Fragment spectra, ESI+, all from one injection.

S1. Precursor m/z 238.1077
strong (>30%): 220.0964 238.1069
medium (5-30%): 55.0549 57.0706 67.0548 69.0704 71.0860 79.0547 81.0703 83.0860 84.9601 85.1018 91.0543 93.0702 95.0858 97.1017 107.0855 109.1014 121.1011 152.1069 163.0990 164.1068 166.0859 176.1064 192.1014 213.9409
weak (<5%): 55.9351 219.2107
C12H16NO4+; most likely C12H15NO4 as [M+H]+. No structure assigned. Estimated probability 0.82. tR 0.3 min.
Assigned peaks: 55.0549: C4H7+; 57.0706: C4H9+; 67.0548: C5H7+; 69.0704: C5H9+; 71.0860: C5H11+; 79.0547: C6H7+; 81.0703: C6H9+; 83.0860: C6H11+; 85.1018: C6H13+; 91.0543: C7H7+; 93.0702: C7H9+; 95.0858: C7H11+; 97.1017: C7H13+; 107.0855: C8H11+; 109.1014: C8H13+; 121.1011: C9H13+; 152.1069: C9H14NO+ (loss of C3H2O3); 163.0990: C10H13NO+•; 164.1068: C10H14NO+ (loss of C2H2O3); 166.0859: C9H12NO2+ (loss of C3H4O2); 176.1064: C11H14NO+ (loss of CH2O3); 192.1014: C11H14NO2+ (loss of CH2O2); 220.0964: C12H14NO3+ (loss of H2O); 238.1069: C12H16NO4+ precursor

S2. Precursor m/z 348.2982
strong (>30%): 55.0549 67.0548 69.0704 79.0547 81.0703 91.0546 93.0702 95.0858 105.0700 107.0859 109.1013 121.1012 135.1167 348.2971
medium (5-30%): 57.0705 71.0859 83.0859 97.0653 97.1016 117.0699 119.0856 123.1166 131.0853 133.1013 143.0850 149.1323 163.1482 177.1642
Tentatively the lipid FA 23:4 (C23H38O2, [M+H]+). The selected precursor is its M+1 isotope peak. Estimated probability 0.64. tR 0.2 min.

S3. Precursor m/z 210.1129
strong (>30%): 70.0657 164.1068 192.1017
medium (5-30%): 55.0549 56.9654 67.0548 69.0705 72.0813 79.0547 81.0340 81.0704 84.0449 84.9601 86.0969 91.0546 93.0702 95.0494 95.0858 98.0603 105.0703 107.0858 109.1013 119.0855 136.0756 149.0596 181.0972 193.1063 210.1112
C11H16NO3+; most likely C11H15NO3 as [M+H]+. No structure assigned. Estimated probability 0.82. tR 0.3 min.
Ranked candidates for C11H15NO3 [M+H]+: CN1C(=O)C2(C)C3CCC(O3)C2(C)C1=O (24%); C=CC1C(O)OC=C2C(=O)N(C)CCC21 (7%); O=C1C=CC2CC1(O)C1CCCCN1O2 (5%); none of these (64%)
Assigned peaks: 55.0549: C4H7+; 67.0548: C5H7+; 69.0705: C5H9+; 70.0657: C4H8N+; 72.0813: C4H10N+; 79.0547: C6H7+; 81.0340: C5H5O+; 81.0704: C6H9+; 84.0449: C4H6NO+; 86.0969: C5H12N+; 91.0546: C7H7+; 93.0702: C7H9+; 95.0494: C6H7O+; 95.0858: C7H11+; 98.0603: C5H8NO+; 105.0703: C8H9+; 107.0858: C8H11+; 109.1013: C8H13+; 119.0855: C9H11+ (loss of C2H5NO3); 136.0756: C8H10NO+ (loss of C3H6O2); 149.0596: C9H9O2+ (loss of C2H7NO); 164.1068: C10H14NO+ (loss of CH2O2); 192.1017: C11H14NO2+ (loss of H2O); 210.1112: C11H16NO3+ precursor

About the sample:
Mass spectrometer: Q Exactive Plus
Method: C8 reverse phase, positive mode ddMS2, Q Exactive Plus
Run type: standard
Study: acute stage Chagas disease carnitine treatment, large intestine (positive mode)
